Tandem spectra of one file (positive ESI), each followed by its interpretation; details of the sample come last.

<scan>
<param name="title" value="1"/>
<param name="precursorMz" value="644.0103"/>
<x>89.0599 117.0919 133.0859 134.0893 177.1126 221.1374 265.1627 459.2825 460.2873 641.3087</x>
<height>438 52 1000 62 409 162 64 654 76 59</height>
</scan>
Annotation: Low-mass fragments fit 117.0919 C6H13O2+, 89.0599 C4H9O2+. Possible markers: 89.0599 (polyethylene glycol unit). Formula: undetermined. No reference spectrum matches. Elutes at 333 s.

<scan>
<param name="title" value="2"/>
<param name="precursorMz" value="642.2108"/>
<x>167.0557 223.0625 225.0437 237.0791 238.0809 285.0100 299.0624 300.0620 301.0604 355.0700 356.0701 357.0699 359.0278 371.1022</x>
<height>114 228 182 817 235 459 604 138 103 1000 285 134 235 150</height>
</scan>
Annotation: Likely siloxane background ion. Confidence 0.95. Elutes at 435 s.

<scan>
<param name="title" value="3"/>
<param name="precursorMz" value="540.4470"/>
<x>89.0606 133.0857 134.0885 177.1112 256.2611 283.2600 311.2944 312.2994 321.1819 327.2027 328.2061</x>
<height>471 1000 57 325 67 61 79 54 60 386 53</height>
<label>"" "" "" "" "" "" "" "" "" "C14H31O8+" ""</label>
</scan>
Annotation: Tentatively CCCCCCCCCCCCCCOCCOCCOCCOCCOCCOCCOCCO or a related isomer (C28H58O8, [M+NH4]+). Class: Organooxygen compounds. Confidence 0.58. Elutes at 364 s.
Candidates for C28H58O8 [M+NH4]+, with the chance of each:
- 0.58 CCCCCCCCCCCCCCOCCOCCOCCOCCOCCOCCOCCO
- 0.42 not listed

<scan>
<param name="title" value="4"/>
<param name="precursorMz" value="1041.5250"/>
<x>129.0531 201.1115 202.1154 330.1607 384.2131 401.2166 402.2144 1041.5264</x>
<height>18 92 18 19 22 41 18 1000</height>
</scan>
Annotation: Tentative composition C50H82NaO21+. Another ion of the same compound would help confirm this. Elutes at 309 s.

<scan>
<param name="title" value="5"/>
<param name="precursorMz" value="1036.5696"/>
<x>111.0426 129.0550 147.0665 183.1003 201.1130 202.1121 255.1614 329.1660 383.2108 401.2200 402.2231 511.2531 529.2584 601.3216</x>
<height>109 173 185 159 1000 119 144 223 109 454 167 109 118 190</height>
<label>"" "C6H9O3+" "C6H11O4+" "" "C10H17O4+" "" "C17H21NO+•" "" "C23H29NO4+•" "" "" "C26H39O10+" "" "C30H49O12+"</label>
</scan>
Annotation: Tentative composition C50H86NO21+. Confidence 0.81. Elutes at 310 s.

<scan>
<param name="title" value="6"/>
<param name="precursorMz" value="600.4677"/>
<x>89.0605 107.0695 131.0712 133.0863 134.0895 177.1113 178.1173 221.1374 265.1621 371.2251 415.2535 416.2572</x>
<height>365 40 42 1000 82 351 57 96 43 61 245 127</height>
<label>"C4H9O2+" "C4H11O3+" "C6H11O3+" "C6H13O3+" "" "" "" "" "" "" "C18H39O10+" ""</label>
</scan>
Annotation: Tentative composition C30H66NO10+. The call may need more than this one scan. Confidence 0.76. Elutes at 334 s.
Candidates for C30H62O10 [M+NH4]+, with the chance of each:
- 0.54 Polidocanol, CCCCCCCCCCCCOCCOCCOCCOCCOCCOCCOCCOCCOCCO
- 0.46 not listed

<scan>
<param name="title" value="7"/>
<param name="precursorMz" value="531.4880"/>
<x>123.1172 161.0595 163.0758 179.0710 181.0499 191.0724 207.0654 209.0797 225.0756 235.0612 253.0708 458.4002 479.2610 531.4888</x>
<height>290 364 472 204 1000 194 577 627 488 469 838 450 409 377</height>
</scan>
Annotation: Low-mass fragments fit 123.1172 C9H15+. Formula: undetermined. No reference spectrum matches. Elutes at 387 s.

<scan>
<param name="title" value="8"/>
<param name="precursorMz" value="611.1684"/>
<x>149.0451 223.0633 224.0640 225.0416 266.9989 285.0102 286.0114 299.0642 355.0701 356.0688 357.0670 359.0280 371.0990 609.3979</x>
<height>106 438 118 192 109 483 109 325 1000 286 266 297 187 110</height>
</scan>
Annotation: Likely siloxane background ion. Confidence 0.95. Elutes at 400 s.

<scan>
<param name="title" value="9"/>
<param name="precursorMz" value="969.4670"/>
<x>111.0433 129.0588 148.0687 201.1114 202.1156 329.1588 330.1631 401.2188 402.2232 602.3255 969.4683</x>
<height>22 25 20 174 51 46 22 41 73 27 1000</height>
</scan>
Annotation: Tentative composition C46H74NaO20+. Another ion of the same compound would help confirm this. Elutes at 301 s.

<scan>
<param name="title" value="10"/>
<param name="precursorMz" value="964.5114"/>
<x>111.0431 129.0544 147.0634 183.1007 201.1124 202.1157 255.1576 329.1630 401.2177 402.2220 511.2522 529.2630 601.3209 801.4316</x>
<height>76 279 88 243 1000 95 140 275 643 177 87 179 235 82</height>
<label>"" "C6H9O3+" "" "" "C10H17O4+" "" "" "C19H23NO4+•" "C20H33O8+" "" "" "" "C30H49O12+" ""</label>
</scan>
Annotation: Tentative composition C46H78NO20+. Confidence 0.88. Elutes at 302 s.

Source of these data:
Organism or sample type: Escherichia coli
Mass spectrometer: impact HD
Extract: methanol-water (4:1)
Genotype: carries pCap05 vector with Akkermansia BGC
Strain: BL21
Study: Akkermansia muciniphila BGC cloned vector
Tags: Gut microbiome, Akkermansia muciniphila
